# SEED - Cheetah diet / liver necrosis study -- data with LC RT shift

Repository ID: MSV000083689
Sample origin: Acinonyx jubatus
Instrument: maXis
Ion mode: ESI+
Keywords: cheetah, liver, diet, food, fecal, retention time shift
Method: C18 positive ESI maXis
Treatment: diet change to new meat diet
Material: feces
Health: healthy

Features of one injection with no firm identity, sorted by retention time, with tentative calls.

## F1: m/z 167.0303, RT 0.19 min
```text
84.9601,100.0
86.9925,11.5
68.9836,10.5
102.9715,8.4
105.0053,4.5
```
Reads as inorganic or metal-containing ion.

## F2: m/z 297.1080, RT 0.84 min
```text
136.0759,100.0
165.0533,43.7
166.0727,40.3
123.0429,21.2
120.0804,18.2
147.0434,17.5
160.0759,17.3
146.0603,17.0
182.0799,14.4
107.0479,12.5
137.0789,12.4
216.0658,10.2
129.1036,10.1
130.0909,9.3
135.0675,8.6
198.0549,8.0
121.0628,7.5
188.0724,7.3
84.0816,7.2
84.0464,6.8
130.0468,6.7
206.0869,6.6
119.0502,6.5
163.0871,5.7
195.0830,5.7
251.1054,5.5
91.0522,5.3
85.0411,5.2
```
[M+H]+ of C13H16N2O6; a weak lead is Aspartyltyrosine, NC(CC(=O)O)C(=O)NC(Cc1ccc(O)cc1)C(=O)O or something close to it.
Chance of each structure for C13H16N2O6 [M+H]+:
  Aspartyltyrosine, NC(CC(=O)O)C(=O)NC(Cc1ccc(O)cc1)C(=O)O (39%)
  NC(CC(=O)NC(Cc1ccc(O)cc1)C(=O)O)C(=O)O (30%)
  something else (31%)
Fragment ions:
  m/z 216.0658 C12H10NO3+ (CH7NO3 lost)
  m/z 198.0549 C12H8NO2+ (CH9NO4 lost)
  m/z 163.0871 C9H11N2O+ (C4H6O5 lost)
  m/z 160.0759 C10H10NO+ (C3H7NO5 lost)
  m/z 147.0434 C9H7O2+ (C4H10N2O4 lost)
  m/z 146.0603 C9H8NO+ (C4H9NO5 lost)
  m/z 136.0759 C8H10NO+ (C5H7NO5 lost)
  m/z 120.0804 C8H10N+ (C5H7NO6 lost)
  m/z 119.0502 C8H7O+ (C5H10N2O5 lost)
  m/z 84.0816 C5H10N+

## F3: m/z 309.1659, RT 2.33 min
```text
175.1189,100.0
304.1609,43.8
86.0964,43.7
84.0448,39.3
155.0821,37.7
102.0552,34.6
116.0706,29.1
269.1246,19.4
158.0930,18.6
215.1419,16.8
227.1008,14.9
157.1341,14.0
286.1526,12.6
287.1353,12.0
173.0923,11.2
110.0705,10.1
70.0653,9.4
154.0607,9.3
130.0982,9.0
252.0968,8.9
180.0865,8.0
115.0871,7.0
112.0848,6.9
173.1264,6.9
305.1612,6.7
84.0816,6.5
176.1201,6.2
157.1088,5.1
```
Tentative composition C12H25N2O7+. This spectrum alone may not be enough to confirm it.
Chance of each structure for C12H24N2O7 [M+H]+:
  fructosyl-lysine, NC(CCCCNCC(=O)C(O)C(O)C(O)CO)C(=O)O (46%)
  NC(CCCCNC(C=O)C(O)C(O)C(O)CO)C(=O)O (3%)
  something else (51%)
Fragment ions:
  m/z 180.0865 C6H14NO5+ (C6H11NO2 lost)
  m/z 173.0923 C7H13N2O3+ (C5H12O4 lost)
  m/z 157.1341 C8H17N2O+ (C4H8O6 lost)
  m/z 155.0821 C7H11N2O2+ (C5H14O5 lost)
  m/z 116.0706 C5H10NO2+ (C7H15NO5 lost)
  m/z 115.0871 C5H11N2O+ (C7H14O6 lost)
  m/z 102.0552 C4H8NO2+
  m/z 86.0964 C5H12N+
  m/z 84.0816 C5H10N+
  m/z 84.0448 C4H6NO+
  m/z 70.0653 C4H8N+

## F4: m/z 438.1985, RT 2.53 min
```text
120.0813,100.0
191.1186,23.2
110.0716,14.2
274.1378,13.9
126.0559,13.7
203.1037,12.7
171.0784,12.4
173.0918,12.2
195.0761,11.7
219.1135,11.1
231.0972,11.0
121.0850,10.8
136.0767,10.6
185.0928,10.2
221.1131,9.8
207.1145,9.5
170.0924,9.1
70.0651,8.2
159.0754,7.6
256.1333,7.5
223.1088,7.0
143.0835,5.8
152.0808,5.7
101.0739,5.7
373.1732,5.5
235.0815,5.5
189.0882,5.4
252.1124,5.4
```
Likely formula C19H27N5O7 ([M+H]+, ion C19H28N5O7+). Likely class: Polypeptides. This scan alone may not settle the call.
Chance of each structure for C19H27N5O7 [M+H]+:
  NC(=O)CCC(N)C(=O)NC(CO)C(=O)NC(Cc1ccccc1)C(=O)NCC(=O)O (in silico) (19%)
  something else (81%)
Fragment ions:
  m/z 373.1732 C15H25N4O7+ (C4H3N lost)
  m/z 256.1333 C16H18NO2+ (C3H10N4O5 lost)
  m/z 235.0815 C9H15O7+
  m/z 231.0972 C9H15N2O5+
  m/z 223.1088 C11H15N2O3+
  m/z 221.1131 C8H17N2O5+
  m/z 219.1135 C12H15N2O2+
  m/z 203.1037 C8H15N2O4+
  m/z 195.0761 C9H11N2O3+
  m/z 191.1186 C11H15N2O+
  m/z 189.0882 C7H13N2O4+
  m/z 185.0928 C8H13N2O3+
  m/z 173.0918 C7H13N2O3+
  m/z 171.0784 C10H9N3+•
  m/z 170.0924 C7H12N3O2+
  m/z 136.0767 C8H10NO+
  m/z 126.0559 C6H8NO2+
  m/z 120.0813 C8H10N+
  m/z 110.0716 C5H8N3+
  m/z 70.0651 C4H8N+

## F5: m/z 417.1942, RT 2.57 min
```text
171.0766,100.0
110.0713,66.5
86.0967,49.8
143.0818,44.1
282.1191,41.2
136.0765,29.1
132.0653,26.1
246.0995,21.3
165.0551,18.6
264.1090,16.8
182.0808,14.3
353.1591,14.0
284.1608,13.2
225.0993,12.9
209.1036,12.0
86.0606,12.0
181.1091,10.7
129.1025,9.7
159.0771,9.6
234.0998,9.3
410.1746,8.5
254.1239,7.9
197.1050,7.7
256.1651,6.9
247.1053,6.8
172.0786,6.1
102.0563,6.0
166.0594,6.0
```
Low-mass fragments fit 171.0766 C7H11N2O3+, 143.0818 C6H11N2O2+, 132.0653 C5H10NO3+, 129.1025 C6H13N2O+, 110.0713 C5H8N3+, 86.0967 C5H12N+, 86.0606 C4H8NO+. Often a marker: 110.0713 (histidine immonium), 86.0967 (leucine or isoleucine immonium); isomers are possible.

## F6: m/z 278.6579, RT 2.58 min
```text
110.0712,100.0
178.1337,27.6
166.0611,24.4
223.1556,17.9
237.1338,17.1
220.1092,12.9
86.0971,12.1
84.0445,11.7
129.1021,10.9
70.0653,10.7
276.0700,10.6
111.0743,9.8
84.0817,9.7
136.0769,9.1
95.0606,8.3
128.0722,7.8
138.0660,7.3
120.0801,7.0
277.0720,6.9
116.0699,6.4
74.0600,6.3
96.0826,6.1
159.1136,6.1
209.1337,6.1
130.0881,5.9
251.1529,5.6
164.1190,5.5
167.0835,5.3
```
Low-mass fragments fit 74.0600 C3H8NO+, 70.0653 C4H8N+.

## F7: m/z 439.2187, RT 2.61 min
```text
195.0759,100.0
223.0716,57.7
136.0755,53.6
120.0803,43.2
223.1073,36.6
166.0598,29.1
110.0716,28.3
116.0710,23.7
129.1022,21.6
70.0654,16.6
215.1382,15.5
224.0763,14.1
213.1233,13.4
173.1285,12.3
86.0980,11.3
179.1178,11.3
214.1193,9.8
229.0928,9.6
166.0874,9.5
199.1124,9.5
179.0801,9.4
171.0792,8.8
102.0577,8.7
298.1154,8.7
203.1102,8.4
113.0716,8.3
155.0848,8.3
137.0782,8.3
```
Likely formula C20H30N4O7 ([M+H]+, ion C20H31N4O7+). Likely class: Polypeptides. This scan alone may not settle the call.
Chance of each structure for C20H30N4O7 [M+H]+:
  CC(C)CC(N)C(=O)NC(CO)C(=O)NC(Cc1ccc(O)cc1)C(=O)NCC(=O)O (in silico) (10%)
  CCC(C)C(N)C(=O)NC(CO)C(=O)NC(Cc1ccc(O)cc1)C(=O)NCC(=O)O (in silico) (5%)
  something else (85%)
Fragment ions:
  m/z 229.0928 C8H13N4O4+
  m/z 223.1073 C11H15N2O3+
  m/z 223.0716 C10H11N2O4+
  m/z 214.1193 C9H16N3O3+
  m/z 213.1233 C10H17N2O3+
  m/z 199.1124 C14H15O+
  m/z 195.0759 C9H11N2O3+
  m/z 179.1178 C10H15N2O+
  m/z 173.1285 C8H17N2O2+
  m/z 166.0874 C9H12NO2+
  m/z 155.0848 C12H11+
  m/z 136.0755 C8H10NO+
  m/z 129.1022 C6H13N2O+
  m/z 120.0803 C8H10N+
  m/z 116.0710 C5H10NO2+
  m/z 113.0716 C5H9N2O+
  m/z 110.0716 C5H8N3+
  m/z 70.0654 C4H8N+

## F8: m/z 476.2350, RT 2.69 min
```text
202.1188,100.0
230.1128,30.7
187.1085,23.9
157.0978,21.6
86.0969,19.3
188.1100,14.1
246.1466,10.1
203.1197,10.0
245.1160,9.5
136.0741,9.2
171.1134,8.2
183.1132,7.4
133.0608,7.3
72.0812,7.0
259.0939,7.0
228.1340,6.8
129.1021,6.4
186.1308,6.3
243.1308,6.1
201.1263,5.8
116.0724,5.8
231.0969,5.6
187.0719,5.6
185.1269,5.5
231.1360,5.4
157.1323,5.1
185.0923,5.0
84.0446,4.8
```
Likely formula C19H33N5O9 ([M+H]+, ion C19H34N5O9+). This scan alone may not settle the call.
Fragment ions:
  m/z 243.1308 C6H19N4O6+
  m/z 228.1340 C10H18N3O3+
  m/z 202.1188 C8H16N3O3+
  m/z 187.1085 C8H15N2O3+
  m/z 187.0719 C7H11N2O4+
  m/z 185.0923 C8H13N2O3+
  m/z 183.1132 C9H15N2O2+
  m/z 171.1134 C8H15N2O2+
  m/z 157.0978 C7H13N2O2+
  m/z 133.0608 C4H9N2O3+
  m/z 129.1021 C6H13N2O+
  m/z 86.0969 C5H12N+
  m/z 84.0446 C4H6NO+
  m/z 72.0812 C4H10N+
